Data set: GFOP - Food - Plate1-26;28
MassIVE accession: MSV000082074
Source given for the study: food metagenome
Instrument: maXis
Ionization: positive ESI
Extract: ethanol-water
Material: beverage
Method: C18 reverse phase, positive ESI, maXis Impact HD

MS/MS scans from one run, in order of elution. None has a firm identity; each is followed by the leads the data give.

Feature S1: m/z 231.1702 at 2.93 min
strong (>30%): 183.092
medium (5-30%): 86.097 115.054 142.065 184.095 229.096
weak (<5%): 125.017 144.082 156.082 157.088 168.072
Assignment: Best ion formula, uncertain: C11H23N2O3+. The call may need more than this one scan. Some main peaks are unassigned, so the spectrum may be mixed.

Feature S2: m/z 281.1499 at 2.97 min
strong (>30%): 136.075 [C8H10NO+ (loss of C6H11NO3)]
medium (5-30%): 119.048 [C8H7O+ (loss of C6H14N2O3)] 123.042 137.079 147.045 151.076 [C9H11O2+ (loss of C5H10N2O2)] 193.085 [C11H13O3+ (loss of C3H8N2O)] 210.110
weak (<5%): 91.055 121.063
Assignment: [M+H]+ of C14H20N2O4; probably Tyrosyl-Valine, CC(C)C(NC(=O)C(N)Cc1ccc(O)cc1)C(=O)O or a near isomer. Class: Carboxylic acids and derivatives.
Structure candidates for C14H20N2O4 [M+H]+, most likely first: 0.48 Tyrosyl-Valine, CC(C)C(NC(=O)C(N)Cc1ccc(O)cc1)C(=O)O; 0.52 not listed

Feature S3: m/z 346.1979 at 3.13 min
strong (>30%): 86.097 [C5H12N+] 130.086 [C6H12NO2+] 134.081 [C5H12NO3+] 143.117 [C7H15N2O+] 185.165 [C10H21N2O+ (loss of C5H7NO5)]
medium (5-30%): 72.081 [C4H10N+] 84.044 [C4H6NO+] 116.070 [C5H10NO2+] 130.049 [C5H8NO3+] 157.133 [C8H17N2O+ (loss of C7H11NO5)] 158.080 [C7H12NO3+ (loss of C8H16N2O3)] 173.130 176.091 [C7H14NO4+ (loss of C8H14N2O2)] 233.151
Assignment: Best ion formula, uncertain: C15H28N3O6+.
Structure candidates for C15H27N3O6 [M+H]+, most likely first: 0.07 Leu-Val-Asp, CC(C)CC(N)C(=O)NC(C(=O)NC(CC(=O)O)C(=O)O)C(C)C; 0.06 Ile-Val-Asp, CCC(C)C(N)C(=O)NC(C(=O)NC(CC(=O)O)C(=O)O)C(C)C; 0.87 not listed

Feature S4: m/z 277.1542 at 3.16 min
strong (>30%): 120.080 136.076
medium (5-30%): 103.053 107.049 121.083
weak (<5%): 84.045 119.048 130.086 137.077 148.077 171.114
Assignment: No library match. Tentative formulas, best first: C15H21N2O3+, score 0.33. Low-mass fragments fit 136.076 C8H10NO+, 120.080 C8H10N+.

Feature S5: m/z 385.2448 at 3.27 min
strong (>30%): 158.080 175.107 [C7H15N2O3+] 215.140 272.160 [C12H22N3O4+ (loss of C6H11NO)]
medium (5-30%): 70.066 [C4H8N+] 120.080 [C8H10N+] 123.081 [C8H11O+] 127.087 [C6H11N2O+] 136.075 [C8H10NO+] 155.081 [C7H11N2O2+] 160.076 [C10H10NO+] 179.017 188.072 206.081 [C11H12NO3+ (loss of C7H21N3O2)]
Assignment: Best ion formula, uncertain: C18H33N4O5+.

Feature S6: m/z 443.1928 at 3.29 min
strong (>30%): 120.081 [C8H10N+] 217.097 [C12H13N2O2+]
medium (5-30%): 121.084 136.075 [C8H10NO+] 175.086 [C10H11N2O+] 216.065 [C12H10NO3+] 230.138 [C11H20NO4+] 234.121 237.085 245.093 [C13H13N2O3+ (loss of C9H14N2O3)] 262.070 [C13H12NO5+ (loss of C9H15N3O)] 262.120 296.126 357.183
Assignment: Likely formula C22H26N4O6 ([M+H]+, ion C22H27N4O6+).
Structure candidates for C22H26N4O6 [M+H]+, most likely first: 0.15 Phe-Asn-Tyr, NC(=O)CC(NC(=O)C(N)Cc1ccccc1)C(=O)NC(Cc1ccc(O)cc1)C(=O)O; 0.08 Asn-Phe-Tyr, NC(=O)CC(N)C(=O)NC(Cc1ccccc1)C(=O)NC(Cc1ccc(O)cc1)C(=O)O; 0.07 Phe-Tyr-Asn, NC(=O)CC(NC(=O)C(Cc1ccc(O)cc1)NC(=O)C(N)Cc1ccccc1)C(=O)O; 0.70 not listed

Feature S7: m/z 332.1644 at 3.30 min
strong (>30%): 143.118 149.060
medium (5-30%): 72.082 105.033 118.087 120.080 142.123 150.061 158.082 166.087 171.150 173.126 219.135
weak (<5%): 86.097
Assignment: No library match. Tentative formulas, best first: C14H26N3O4S+, score 0.11. Low-mass fragments fit 143.118 C7H15N2O+, 142.123 C8H16NO+, 118.087 C5H12NO2+.

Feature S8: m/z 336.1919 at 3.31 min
strong (>30%): 72.082 [C4H10N+] 120.081 [C8H10N+] 143.118 [C7H15N2O+ (loss of C10H11NO3)]
medium (5-30%): 144.119 166.086 [C9H12NO2+ (loss of C8H14N2O2)] 171.114 [C8H15N2O2+ (loss of C9H11NO2)]
weak (<5%): 121.084 149.060 [C9H9O2+ (loss of C8H17N3O2)]
Assignment: [M+H]+ of C17H25N3O4; a weak lead is Ala-Val-Phe, CC(N)C(=O)NC(C(=O)NC(Cc1ccccc1)C(=O)O)C(C)C or something close to it. Class: Polypeptides.
Structure candidates for C17H25N3O4 [M+H]+, most likely first: 0.25 Ala-Val-Phe, CC(N)C(=O)NC(C(=O)NC(Cc1ccccc1)C(=O)O)C(C)C; 0.07 Val-Ala-Phe, CC(NC(=O)C(N)C(C)C)C(=O)NC(Cc1ccccc1)C(=O)O; 0.68 not listed

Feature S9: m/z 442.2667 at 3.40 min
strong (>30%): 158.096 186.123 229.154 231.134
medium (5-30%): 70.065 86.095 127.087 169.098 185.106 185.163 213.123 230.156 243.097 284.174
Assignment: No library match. No formula scored well. Low-mass fragments fit 169.098 C8H13N2O2+, 158.096 C11H12N+, 70.065 C4H8N+.

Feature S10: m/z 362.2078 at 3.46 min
strong (>30%): 70.066 [C4H8N+] 169.133 [C9H17N2O+ (loss of C10H11NO3)] 263.138 [C14H19N2O3+ (loss of C5H9NO)]
medium (5-30%): 86.097 [C5H12N+] 120.080 [C8H10N+] 141.102 [C7H13N2O+] 148.096 [C6H14NO3+] 163.076 [C10H11O2+ (loss of C9H17N3O2)] 166.087 [C9H12NO2+ (loss of C10H16N2O2)] 185.164 [C10H21N2O+ (loss of C9H7NO3)] 188.069 197.129 [C10H17N2O2+ (loss of C9H11NO2)] 201.121 265.153
Assignment: [M+H]+ of C19H27N3O4; a weak lead is Pro-Val-Phe, CC(C)C(NC(=O)C1CCCN1)C(=O)NC(Cc1ccccc1)C(=O)O or something close to it.
Structure candidates for C19H27N3O4 [M+H]+, most likely first: 0.51 Pro-Val-Phe, CC(C)C(NC(=O)C1CCCN1)C(=O)NC(Cc1ccccc1)C(=O)O; 0.49 not listed

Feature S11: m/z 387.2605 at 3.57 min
strong (>30%): 86.097 [C5H12N+] 158.080 176.091 [C7H14NO4+] 185.164 [C10H21N2O+]
medium (5-30%): 72.081 [C4H10N+] 84.047 102.055 [C4H8NO2+] 129.102 [C6H13N2O+] 157.096 177.096 186.168 215.141 273.142 275.159 [C12H23N2O5+ (loss of C6H12N2)]
Assignment: Best ion formula, uncertain: C18H35N4O5+.

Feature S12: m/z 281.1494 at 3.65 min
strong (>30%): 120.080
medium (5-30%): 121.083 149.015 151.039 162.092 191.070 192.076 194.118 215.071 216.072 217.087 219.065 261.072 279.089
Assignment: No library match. Tentative formulas, best first: C14H21N2O4+, score 0.26. Low-mass fragments fit 120.080 C8H10N+.

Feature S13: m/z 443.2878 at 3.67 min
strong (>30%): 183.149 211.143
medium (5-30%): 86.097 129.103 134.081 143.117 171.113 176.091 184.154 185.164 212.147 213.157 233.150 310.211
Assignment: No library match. No formula scored well. Low-mass fragments fit 171.113 C8H15N2O2+, 134.081 C5H12NO3+, 86.097 C5H12N+.

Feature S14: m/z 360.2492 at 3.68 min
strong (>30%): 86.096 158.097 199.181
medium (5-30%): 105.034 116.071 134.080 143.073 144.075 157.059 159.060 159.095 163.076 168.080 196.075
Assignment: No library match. No formula scored well. Low-mass fragments fit 116.071 C5H10NO2+, 86.096 C5H12N+.

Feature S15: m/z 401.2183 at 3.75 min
strong (>30%): 188.070 [C11H10NO2+] 205.097 [C11H13N2O2+ (loss of C10H16N2O2)] 302.150 [C16H20N3O3+ (loss of C5H9NO)]
medium (5-30%): 70.067 86.097 [C5H12N+] 129.103 146.057 158.096 [C11H12N+] 159.092 [C10H11N2+] 171.149 [C9H19N2O+] 176.092 [C7H14NO4+] 199.179 292.129 [C14H18N3O4+ (loss of C7H11N)] 303.155
Assignment: Best ion formula, uncertain: C21H29N4O4+.
Structure candidates for C21H28N4O4 [M+H]+, most likely first: 0.06 CC(C)C(NC(=O)C1CCCN1)C(=O)NC(Cc1c[nH]c2ccccc12)C(=O)O; 0.04 CC(C)C(N)C(=O)N1CCCC1C(=O)NC(Cc1c[nH]c2ccccc12)C(=O)O; 0.04 CC=C(NC(=O)C(N)CC(C)C)C(=O)NC(Cc1c[nH]c2ccccc12)C(=O)O (in silico); 0.86 not listed

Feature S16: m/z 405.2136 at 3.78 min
strong (>30%): 188.071 [C11H10NO2+] 205.099
medium (5-30%): 72.081 [C4H10N+] 86.095 [C5H12N+] 146.059 [C7H6N4+•] 159.091 173.129 [C8H17N2O2+] 189.074 246.122 292.129 [C14H18N3O4+ (loss of C6H11NO)]
weak (<5%): 130.064 132.080 [C9H10N+] 144.083 201.125
Assignment: [M+H]+ of C20H28N4O5; a weak lead is CCC(C)C(N)C(=O)NC(CO)C(=O)NC(Cc1c[nH]c2ccccc12)C(=O)O or something close to it.
Structure candidates for C20H28N4O5 [M+H]+, most likely first: 0.07 CCC(C)C(N)C(=O)NC(CO)C(=O)NC(Cc1c[nH]c2ccccc12)C(=O)O; 0.05 CC(C)CC(N)C(=O)NC(CO)C(=O)NC(Cc1c[nH]c2ccccc12)C(=O)O; 0.88 not listed

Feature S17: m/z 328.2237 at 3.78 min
strong (>30%): 141.103 [C7H13N2O+ (loss of C9H17NO3)] 160.133 [C8H18NO2+ (loss of C8H12N2O2)] 257.186 [C13H25N2O3+ (loss of C3H5NO)]
medium (5-30%): 70.065 [C4H8N+] 86.097 [C5H12N+] 105.034 [C7H5O+] 125.071 [C6H9N2O+] 149.058 [C7H7N3O+•] 158.094 169.097 [C8H13N2O2+ (loss of C8H17NO2)] 171.078 183.150 [C10H19N2O+ (loss of C6H11NO3)] 185.107 258.187
Assignment: Best ion formula, uncertain: C16H30N3O4+.

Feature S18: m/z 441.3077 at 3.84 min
strong (>30%): 86.096 [C5H12N+] 116.071 [C5H10NO2+] 185.164 [C10H21N2O+] 187.144 [C9H19N2O2+] 229.154 [C11H21N2O3+] 257.187 [C13H25N2O3+ (loss of C9H16N2O2)] 439.251
medium (5-30%): 159.076 [C6H11N2O3+] 160.132 183.149 [C10H19N2O+] 197.127 211.142 213.160 [C11H21N2O2+] 225.028
Assignment: Likely formula C22H40N4O5 ([M+H]+, ion C22H41N4O5+). A better scan would help confirm this.

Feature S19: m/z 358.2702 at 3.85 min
strong (>30%): 86.097 [C5H12N+] 199.179
medium (5-30%): 87.100 163.039 [C9H7O3+ (loss of C9H29N3O)] 200.184 227.175 [C12H23N2O2+ (loss of C6H13NO2)] 245.185 257.189
weak (<5%): 70.066 132.101 160.134 [C8H18NO2+ (loss of C10H18N2O2)] 171.113
Assignment: Likely formula C18H35N3O4 ([M+H]+, ion C18H36N3O4+).
Structure candidates for C18H35N3O4 [M+H]+, most likely first: 0.15 Leu-leu-leu, CC(C)CC(N)C(=O)NC(CC(C)C)C(=O)NC(CC(C)C)C(=O)O; 0.04 Ile-Ile-Ile, CCC(C)C(N)C(=O)NC(C(=O)NC(C(=O)O)C(C)CC)C(C)CC; 0.81 not listed

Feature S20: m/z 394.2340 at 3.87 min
strong (>30%): 120.081 [C8H10N+]
medium (5-30%): 86.097 [C5H12N+] 121.083 163.039 [C9H7O3+] 201.123 [C9H17N2O3+ (loss of C11H15NO2)] 233.165 [C14H21N2O+ (loss of C6H11NO4)]
weak (<5%): 248.135
Assignment: Best ion formula, uncertain: C20H32N3O5+.

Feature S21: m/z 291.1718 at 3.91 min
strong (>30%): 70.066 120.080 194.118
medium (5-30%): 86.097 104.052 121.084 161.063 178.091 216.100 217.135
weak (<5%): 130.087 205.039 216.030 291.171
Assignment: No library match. No formula scored well. Low-mass fragments fit 86.097 C5H12N+.

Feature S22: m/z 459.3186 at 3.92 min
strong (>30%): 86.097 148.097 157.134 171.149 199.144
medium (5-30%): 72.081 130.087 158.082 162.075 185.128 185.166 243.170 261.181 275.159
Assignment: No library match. No formula scored well. Low-mass fragments fit 158.082 C7H12NO3+, 157.134 C8H17N2O+, 148.097 C6H14NO3+, 130.087 C6H12NO2+, 86.097 C5H12N+, 72.081 C4H10N+.

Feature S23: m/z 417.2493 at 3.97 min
strong (>30%): 86.097 [C5H12N+] 185.166 [C10H21N2O+] 188.071 [C11H10NO2+] 205.098 [C11H13N2O2+]
medium (5-30%): 116.070 120.081 [C8H10N+] 144.102 [C7H14NO2+] 146.061 [C9H8NO+] 158.096 [C11H12N+] 159.092 [C10H11N2+] 186.169 189.075 213.163 [C16H21+] 304.169 [C21H22NO+ (loss of CH11N3O3)]
Assignment: [M+H]+ of C22H32N4O4; a weak lead is CCC(C)C(N)C(=O)NC(C(=O)NC(Cc1c[nH]c2ccccc12)C(=O)O)C(C)C or something close to it. Class: Polypeptides.

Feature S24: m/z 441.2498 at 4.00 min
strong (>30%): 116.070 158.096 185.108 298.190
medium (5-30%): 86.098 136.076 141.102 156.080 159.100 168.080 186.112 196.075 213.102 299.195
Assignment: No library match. Tentative formulas, best first: C24H33N4O4+, score 0.31. Low-mass fragments fit 158.096 C11H12N+, 141.102 C7H13N2O+, 136.076 C8H10NO+, 116.070 C5H10NO2+.

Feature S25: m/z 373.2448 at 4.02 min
strong (>30%): 127.086 [C6H11N2O+] 141.102 [C7H13N2O+] 169.096 186.124 [C8H16N3O2+ (loss of C9H17NO3)]
medium (5-30%): 72.082 [C4H10N+] 86.097 [C5H12N+] 124.076 [C7H10NO+] 152.071 [C8H10NO2+] 158.120 160.133 [C8H18NO2+] 187.126 190.108 [C8H16NO4+ (loss of C9H17N3O)] 339.190
weak (<5%): 116.072 [C5H10NO2+]
Assignment: Best ion formula, uncertain: C17H33N4O5+. Another ion of the same compound would help confirm this.

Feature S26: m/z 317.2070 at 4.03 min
strong (>30%): 105.033 [C7H5O+] 130.086 [C6H12NO2+ (loss of C9H17NO3)] 149.060 [C9H9O2+ (loss of C6H20N2O3)] 158.081 [C7H12NO3+ (loss of C8H17NO2)] 204.123 [C9H18NO4+ (loss of C6H11NO)]
medium (5-30%): 84.044 [C4H6NO+] 86.097 [C5H12N+] 143.116 150.064 159.069 159.081 186.113 [C9H16NO3+ (loss of C6H13NO2)] 187.097 [C9H15O4+ (loss of C6H14N2O)] 205.125
Assignment: Likely formula C15H28N2O5 ([M+H]+, ion C15H29N2O5+). Class: Carboxylic acids and derivatives.
Structure candidates for C15H28N2O5 [M+H]+, most likely first: 0.18 CCOC(=O)CCC(NC(=O)C(N)CC(C)C)C(=O)OCC; 0.82 not listed

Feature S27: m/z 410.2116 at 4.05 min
strong (>30%): 120.081 [C8H10N+] 172.116 [C9H18NS+] 217.137 [C10H21N2OS+ (loss of C10H11NO3)]
medium (5-30%): 86.096 [C5H12N+] 104.052 [C4H10NS+] 110.073 130.084 148.096 [C6H14NO3+] 166.086 [C9H12NO2+] 169.132 173.117 218.136 223.153 233.165 [C14H21N2O+ (loss of C6H11NO3S)]
Assignment: Likely formula C20H31N3O4S ([M+H]+, ion C20H32N3O4S+). Class: Polypeptides.
Structure candidates for C20H31N3O4S [M+H]+, most likely first: 0.30 Met-Leu-Phe acetate salt, CSCCC(N)C(=O)NC(CC(C)C)C(=O)NC(Cc1ccccc1)C(=O)O; 0.10 Met-Ile-Phe, CCC(C)C(NC(=O)C(N)CCSC)C(=O)NC(Cc1ccccc1)C(=O)O; 0.60 not listed

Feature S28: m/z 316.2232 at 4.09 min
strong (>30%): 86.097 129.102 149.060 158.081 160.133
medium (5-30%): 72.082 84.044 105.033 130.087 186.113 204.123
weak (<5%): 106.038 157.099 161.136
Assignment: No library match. Tentative formulas, best first: C15H30N3O4+, score 0.42. Low-mass fragments fit 160.133 C8H18NO2+, 158.081 C7H12NO3+, 130.087 C6H12NO2+, 129.102 C6H13N2O+, 86.097 C5H12N+, 84.044 C4H6NO+.

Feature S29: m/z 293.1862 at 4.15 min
strong (>30%): 120.080 [C8H10N+ (loss of C8H15NO3)]
medium (5-30%): 72.082 [C4H10N+] 121.083 194.117 [C11H16NO2+ (loss of C5H9NO)]
Assignment: [M+H]+ of C16H24N2O3; probably CCOC(=O)C(Cc1ccccc1)NC(=O)C(N)C(C)C or a near isomer.
Structure candidates for C16H24N2O3 [M+H]+, most likely first: 0.74 CCOC(=O)C(Cc1ccccc1)NC(=O)C(N)C(C)C; 0.26 not listed
